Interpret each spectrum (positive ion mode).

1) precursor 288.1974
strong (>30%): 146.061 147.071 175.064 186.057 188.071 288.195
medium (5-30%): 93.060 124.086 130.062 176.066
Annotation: Tentative composition C18H26NO2+. tR 10.5 min.

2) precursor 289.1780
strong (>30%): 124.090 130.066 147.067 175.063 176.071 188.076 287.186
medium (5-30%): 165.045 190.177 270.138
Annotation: Tentative composition C18H25O3+. The call may need more than this one scan. Much of the strong signal is not assigned to this ion. tR 11.4 min.

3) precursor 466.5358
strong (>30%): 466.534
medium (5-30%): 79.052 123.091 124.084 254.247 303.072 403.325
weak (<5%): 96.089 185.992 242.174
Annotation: Tentative composition C32H68N+. tR 12.1 min.

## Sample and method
Species: Pseudomonas aeruginosa
MS platform: maXis
Sample metadata: treatment: no bicarbonate (control); strain: PAO1
Data set: Bicarbonate and Pseudomonas 3D
